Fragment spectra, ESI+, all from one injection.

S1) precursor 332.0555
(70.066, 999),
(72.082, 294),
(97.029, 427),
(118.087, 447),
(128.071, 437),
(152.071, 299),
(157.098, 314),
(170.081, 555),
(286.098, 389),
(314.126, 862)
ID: Fragments with one fitting formula: 157.098 C7H13N2O2+, 152.071 C8H10NO2+, 118.087 C5H12NO2+, 97.029 C5H5O2+, 72.082 C4H10N+, 70.066 C4H8N+. Commonly read as 70.066 (proline immonium), though other structures fit. No confident formula. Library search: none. Eluted at 111 s.

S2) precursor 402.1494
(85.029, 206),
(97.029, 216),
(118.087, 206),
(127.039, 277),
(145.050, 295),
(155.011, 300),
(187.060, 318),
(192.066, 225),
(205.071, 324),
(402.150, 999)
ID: Fragments with one fitting formula: 145.050 C6H9O4+, 127.039 C6H7O3+, 118.087 C5H12NO2+, 97.029 C5H5O2+, 85.029 C4H5O2+. No confident formula. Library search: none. Eluted at 108 s.

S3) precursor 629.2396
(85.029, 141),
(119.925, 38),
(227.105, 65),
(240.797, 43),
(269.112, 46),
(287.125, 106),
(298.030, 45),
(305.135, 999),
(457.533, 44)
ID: Ion C24H41N2O17+, likely [M+H]+ of C24H40N2O17; structure open. Eluted at 153 s.
Annotated peaks: m/z 85.029 C4H5O2+; m/z 227.105 C10H15N2O4+; m/z 287.125 C12H19N2O6+; m/z 305.135 C12H21N2O7+

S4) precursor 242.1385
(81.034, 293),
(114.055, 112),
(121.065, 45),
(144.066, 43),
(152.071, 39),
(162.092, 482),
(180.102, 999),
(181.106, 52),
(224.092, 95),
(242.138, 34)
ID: Ion C12H20NO4+, likely [M+H]+ of C12H19NO4; structure open. Eluted at 112 s.
Annotated peaks: m/z 81.034 C5H5O+ (loss of C7H15NO3); m/z 114.055 C5H8NO2+ (loss of C7H12O2); m/z 121.065 C8H9O+ (loss of C4H11NO3); m/z 144.066 C6H10NO3+ (loss of C6H10O); m/z 162.092 C10H12NO+ (loss of C2H8O3); m/z 180.102 C10H14NO2+ (loss of C2H6O2); m/z 242.138 C12H20NO4+ precursor

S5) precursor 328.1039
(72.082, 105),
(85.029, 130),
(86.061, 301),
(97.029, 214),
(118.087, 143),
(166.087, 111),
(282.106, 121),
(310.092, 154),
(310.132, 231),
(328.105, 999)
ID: Fragments with one fitting formula: 118.087 C5H12NO2+, 97.029 C5H5O2+, 86.061 C4H8NO+, 85.029 C4H5O2+, 72.082 C4H10N+. No confident formula. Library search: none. Eluted at 136 s.

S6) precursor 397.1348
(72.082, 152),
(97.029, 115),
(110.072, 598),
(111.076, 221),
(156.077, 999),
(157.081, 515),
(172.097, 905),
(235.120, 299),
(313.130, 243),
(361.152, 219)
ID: Fragments with one fitting formula: 172.097 C8H14NO3+, 156.077 C6H10N3O2+, 110.072 C5H8N3+, 97.029 C5H5O2+, 72.082 C4H10N+. Commonly read as 110.072 (histidine immonium), though other structures fit. Candidate ion formulas, none certain: C16H21N4O8+, score 0.14. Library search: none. Eluted at 153 s.

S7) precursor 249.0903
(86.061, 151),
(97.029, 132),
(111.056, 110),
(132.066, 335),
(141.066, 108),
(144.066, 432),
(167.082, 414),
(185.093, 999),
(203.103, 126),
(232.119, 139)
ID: Candidate ion formulas, none certain: C9H17N2O4S+, score 0.78. Top candidate: [M+H]+ of C9H16N2O4S. If C9H17N2O4S+: main product ions: 203.103 C8H15N2O4+, 185.093 C8H13N2O3+, 167.082 C8H11N2O2+, 144.066 C6H10NO3+, 141.066 C6H9N2O2+, 132.066 C5H10NO3+, 111.056 C5H7N2O+, 97.029 C5H5O2+, 86.061 C4H8NO+. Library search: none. Eluted at 137 s.

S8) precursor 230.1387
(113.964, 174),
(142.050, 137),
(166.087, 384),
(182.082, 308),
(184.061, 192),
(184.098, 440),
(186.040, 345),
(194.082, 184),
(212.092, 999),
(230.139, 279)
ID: Ion formula probably C11H20NO4+. Eluted at 114 s.

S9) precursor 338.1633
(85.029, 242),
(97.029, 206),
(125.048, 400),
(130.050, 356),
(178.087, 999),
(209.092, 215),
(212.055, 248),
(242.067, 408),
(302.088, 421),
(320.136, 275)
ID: Fragments with one fitting formula: 130.050 C5H8NO3+, 97.029 C5H5O2+, 85.029 C4H5O2+. No confident formula. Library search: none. Eluted at 155 s.

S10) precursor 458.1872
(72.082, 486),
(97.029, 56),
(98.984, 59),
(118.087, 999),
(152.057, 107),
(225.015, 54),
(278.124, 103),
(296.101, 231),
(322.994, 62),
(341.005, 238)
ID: Fragments with one fitting formula: 118.087 C5H12NO2+, 97.029 C5H5O2+, 72.082 C4H10N+. No confident formula. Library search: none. Eluted at 135 s.

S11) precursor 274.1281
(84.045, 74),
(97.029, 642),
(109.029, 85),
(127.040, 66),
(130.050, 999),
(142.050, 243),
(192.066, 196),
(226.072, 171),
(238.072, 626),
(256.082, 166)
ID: Ion formula probably C12H20NO6+. Eluted at 131 s.
Annotated peaks: m/z 84.045 C4H6NO+ (loss of C8H14O5); m/z 97.029 C5H5O2+ (loss of C7H15NO4); m/z 109.029 C6H5O2+ (loss of C6H15NO4); m/z 127.040 C6H7O3+ (loss of C6H13NO3); m/z 130.050 C5H8NO3+ (loss of C7H12O3); m/z 142.050 C6H8NO3+ (loss of C6H12O3); m/z 192.066 C10H10NO3+ (loss of C2H10O3); m/z 226.072 C10H12NO5+ (loss of C2H8O)

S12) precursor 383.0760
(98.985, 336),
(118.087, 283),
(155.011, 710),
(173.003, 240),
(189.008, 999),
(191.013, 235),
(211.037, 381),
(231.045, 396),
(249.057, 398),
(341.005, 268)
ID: Fragments with one fitting formula: 118.087 C5H12NO2+. No confident formula. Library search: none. Eluted at 127 s.

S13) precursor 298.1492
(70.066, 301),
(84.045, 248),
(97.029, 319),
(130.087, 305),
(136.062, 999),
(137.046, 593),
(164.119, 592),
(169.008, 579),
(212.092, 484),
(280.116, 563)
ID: Ion formula probably C11H24NO8+. Another ion of the same compound would help confirm this. Eluted at 147 s.
Annotated peaks: m/z 70.066 C4H8N+; m/z 84.045 C4H6NO+; m/z 97.029 C5H5O2+; m/z 130.087 C6H12NO2+ (loss of C5H12O6); m/z 212.092 C10H14NO4+ (loss of CH10O4)

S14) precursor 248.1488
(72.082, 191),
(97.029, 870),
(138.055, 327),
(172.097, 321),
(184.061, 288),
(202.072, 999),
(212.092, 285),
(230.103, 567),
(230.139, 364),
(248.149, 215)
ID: Ion formula probably C11H22NO5+. The call may need more than this one scan. Eluted at 135 s.

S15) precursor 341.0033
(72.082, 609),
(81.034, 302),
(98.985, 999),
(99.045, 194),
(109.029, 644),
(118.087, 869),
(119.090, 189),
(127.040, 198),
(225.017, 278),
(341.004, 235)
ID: Fragments with one fitting formula: 127.040 C6H7O3+, 118.087 C5H12NO2+, 109.029 C6H5O2+, 99.045 C5H7O2+, 81.034 C5H5O+, 72.082 C4H10N+. No confident formula. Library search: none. Eluted at 114 s.

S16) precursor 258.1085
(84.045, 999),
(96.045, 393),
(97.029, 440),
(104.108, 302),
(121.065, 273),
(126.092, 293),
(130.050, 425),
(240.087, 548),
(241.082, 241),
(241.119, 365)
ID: Ion formula probably C10H16N3O5+. Eluted at 137 s.
Annotated peaks: m/z 84.045 C4H6NO+ (loss of C6H10N2O4); m/z 96.045 C5H6NO+ (loss of C5H10N2O4); m/z 97.029 C5H5O2+ (loss of C5H11N3O3); m/z 121.065 C8H9O+ (loss of C2H7N3O4); m/z 126.092 C7H12NO+ (loss of C3H4N2O4); m/z 130.050 C5H8NO3+ (loss of C5H8N2O2); m/z 241.082 C10H13N2O5+ (loss of NH3)

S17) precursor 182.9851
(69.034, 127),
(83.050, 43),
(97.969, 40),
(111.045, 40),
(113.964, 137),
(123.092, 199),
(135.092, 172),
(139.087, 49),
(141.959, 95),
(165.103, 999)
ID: No confident formula. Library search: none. Eluted at 128 s.

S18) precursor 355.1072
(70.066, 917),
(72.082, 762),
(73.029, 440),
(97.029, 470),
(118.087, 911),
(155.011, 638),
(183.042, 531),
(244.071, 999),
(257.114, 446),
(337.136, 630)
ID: Fragments with one fitting formula: 118.087 C5H12NO2+, 97.029 C5H5O2+, 73.029 C3H5O2+, 72.082 C4H10N+. No confident formula. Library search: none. Eluted at 122 s.

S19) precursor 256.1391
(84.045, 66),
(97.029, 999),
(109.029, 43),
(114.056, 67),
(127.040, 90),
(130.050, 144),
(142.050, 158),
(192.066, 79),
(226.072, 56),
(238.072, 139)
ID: Candidate ion formulas, none certain: C9H22NO7+, score 0.66. If C9H22NO7+: main product ions: 127.040 C6H7O3+, 109.029 C6H5O2+, 97.029 C5H5O2+. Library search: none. Eluted at 121 s.

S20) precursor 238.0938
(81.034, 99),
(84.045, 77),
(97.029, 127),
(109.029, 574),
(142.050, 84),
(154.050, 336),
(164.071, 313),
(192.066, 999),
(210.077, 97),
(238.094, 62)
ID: Fragments with one fitting formula: 84.045 C4H6NO+, 81.034 C5H5O+. No confident formula. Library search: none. Eluted at 142 s.

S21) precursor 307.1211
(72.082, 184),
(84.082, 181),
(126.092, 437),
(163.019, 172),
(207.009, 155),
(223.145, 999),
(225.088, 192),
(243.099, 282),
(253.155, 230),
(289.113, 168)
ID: Fragments with one fitting formula: 126.092 C7H12NO+, 84.082 C5H10N+, 72.082 C4H10N+. Commonly read as 84.082 (lysine or pipecolate immonium), though other structures fit. Candidate ion formulas, none certain: C16H20ClN2O2+, score 0.29. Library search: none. Eluted at 151 s.

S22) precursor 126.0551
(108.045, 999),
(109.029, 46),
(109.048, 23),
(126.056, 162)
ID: Ion C6H8NO2+, likely [M+H]+ of C6H7NO2; structure open. Eluted at 121 s.
Annotated peaks: m/z 108.045 C6H6NO+ (loss of H2O); m/z 109.029 C6H5O2+ (loss of NH3); m/z 126.056 C6H8NO2+ precursor
Structure candidates for C6H7NO2 [M+H]+, most likely first: 6-(hydroxymethyl)pyridin-3-ol, OCc1ccc(O)cn1, p=0.09; 3-Hydroxypyridine-2-methanol, OCc1ncccc1O, p=0.04; something else, p=0.87

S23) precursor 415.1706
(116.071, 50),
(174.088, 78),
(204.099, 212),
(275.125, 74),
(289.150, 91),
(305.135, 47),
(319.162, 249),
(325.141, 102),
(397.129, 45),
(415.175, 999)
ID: Fragments with one fitting formula: 174.088 C6H12N3O3+, 116.071 C5H10NO2+. No confident formula. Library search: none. Eluted at 140 s.

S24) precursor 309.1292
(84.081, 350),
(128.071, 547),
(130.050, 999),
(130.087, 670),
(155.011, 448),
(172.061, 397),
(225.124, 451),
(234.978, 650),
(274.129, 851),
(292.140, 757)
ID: Ion C11H21N2O8+, likely [M+NH4]+ of C11H17NO8; structure open. Another ion of the same compound would help confirm this. Eluted at 108 s.
Annotated peaks: m/z 84.081 C5H10N+; m/z 128.071 C6H10NO2+ (loss of C5H11NO6); m/z 130.050 C5H8NO3+ (loss of C6H13NO5); m/z 130.087 C6H12NO2+ (loss of C5H9NO6); m/z 172.061 C7H10NO4+ (loss of C4H11NO4)

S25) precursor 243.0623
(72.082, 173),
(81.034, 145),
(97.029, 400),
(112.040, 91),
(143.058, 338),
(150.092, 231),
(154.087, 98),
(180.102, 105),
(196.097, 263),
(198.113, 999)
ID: Fragments with one fitting formula: 112.040 C5H6NO2+, 97.029 C5H5O2+, 81.034 C5H5O+. No confident formula. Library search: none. Eluted at 142 s.

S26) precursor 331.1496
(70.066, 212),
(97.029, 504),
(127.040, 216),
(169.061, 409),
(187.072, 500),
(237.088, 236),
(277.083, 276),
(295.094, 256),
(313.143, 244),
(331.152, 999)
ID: Ion formula probably C14H23N2O7+. Eluted at 119 s.
Annotated peaks: m/z 70.066 C4H8N+; m/z 97.029 C5H5O2+; m/z 127.040 C6H7O3+; m/z 169.061 C7H9N2O3+ (loss of C7H14O4); m/z 187.072 C7H11N2O4+ (loss of C7H12O3); m/z 237.088 C11H13N2O4+ (loss of C3H10O3); m/z 331.152 C14H23N2O7+ precursor

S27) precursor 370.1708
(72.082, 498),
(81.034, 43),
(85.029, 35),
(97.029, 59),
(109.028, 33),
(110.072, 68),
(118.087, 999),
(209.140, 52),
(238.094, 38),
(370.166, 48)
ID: Candidate ion formulas, none certain: C14H28NO10+, score 0.83. If C14H28NO10+: peaks explained: 209.140 C9H21O5+, 97.029 C5H5O2+, 81.034 C5H5O+. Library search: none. Eluted at 136 s.

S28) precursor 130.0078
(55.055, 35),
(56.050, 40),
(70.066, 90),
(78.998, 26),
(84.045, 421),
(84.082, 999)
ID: No confident formula. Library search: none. Eluted at 111 s.

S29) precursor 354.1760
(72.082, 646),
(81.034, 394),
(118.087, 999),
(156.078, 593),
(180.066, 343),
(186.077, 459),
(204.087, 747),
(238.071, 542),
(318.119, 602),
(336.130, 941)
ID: Ion formula probably C14H28NO9+. Eluted at 137 s.
Annotated peaks: m/z 72.082 C4H10N+; m/z 81.034 C5H5O+; m/z 118.087 C5H12NO2+; m/z 180.066 C9H10NO3+ (loss of C5H18O6); m/z 186.077 C8H12NO4+ (loss of C6H16O5); m/z 204.087 C8H14NO5+ (loss of C6H14O4); m/z 238.071 C11H12NO5+ (loss of C3H16O4)

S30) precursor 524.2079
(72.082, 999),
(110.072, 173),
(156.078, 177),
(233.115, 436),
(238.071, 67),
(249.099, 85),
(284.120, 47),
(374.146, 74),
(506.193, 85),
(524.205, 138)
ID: Ion formula probably C20H34N3O13+. Another ion of the same compound would help confirm this. Eluted at 108 s.
Annotated peaks: m/z 72.082 C4H10N+; m/z 110.072 C5H8N3+; m/z 156.078 C6H10N3O2+; m/z 233.115 C9H17N2O5+; m/z 238.071 C11H12NO5+; m/z 284.120 C19H14N3+; m/z 374.146 C16H24NO9+ (loss of C4H10N2O4); m/z 524.205 C20H34N3O13+ precursor

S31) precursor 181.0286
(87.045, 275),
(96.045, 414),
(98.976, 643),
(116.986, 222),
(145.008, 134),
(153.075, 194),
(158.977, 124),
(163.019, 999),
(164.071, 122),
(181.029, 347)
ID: Mass differences fit H2O to 163.019, 2 H2O to 145.008. Fragments with one fitting formula: 87.045 C4H7O2+. No confident formula. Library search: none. Eluted at 154 s.

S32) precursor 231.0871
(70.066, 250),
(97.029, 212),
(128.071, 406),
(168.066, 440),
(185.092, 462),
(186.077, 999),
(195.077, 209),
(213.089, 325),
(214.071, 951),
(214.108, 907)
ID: Fragments with one fitting formula: 168.066 C8H10NO3+, 128.071 C6H10NO2+, 97.029 C5H5O2+, 70.066 C4H8N+. Commonly read as 70.066 (proline immonium), though other structures fit. No confident formula. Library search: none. Eluted at 124 s.

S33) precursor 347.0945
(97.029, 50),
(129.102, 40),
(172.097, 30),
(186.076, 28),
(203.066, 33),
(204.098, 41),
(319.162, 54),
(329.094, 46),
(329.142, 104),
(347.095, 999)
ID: Fragments with one fitting formula: 97.029 C5H5O2+. No confident formula. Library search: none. Eluted at 136 s.

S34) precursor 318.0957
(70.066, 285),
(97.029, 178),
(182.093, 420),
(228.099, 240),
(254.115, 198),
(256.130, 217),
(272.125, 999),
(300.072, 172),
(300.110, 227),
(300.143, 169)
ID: Fragments with one fitting formula: 97.029 C5H5O2+, 70.066 C4H8N+. Commonly read as 70.066 (proline immonium), though other structures fit. No confident formula. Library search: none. Eluted at 121 s.

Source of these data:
Source given for the study: cereal vinegar sediment (food)
MS platform: Q Exactive HF-X
Material: cereal vinegar sediment
Extract: 80% methanol
Method: positive mode, HSS T3, Q Exactive HF-X
Title: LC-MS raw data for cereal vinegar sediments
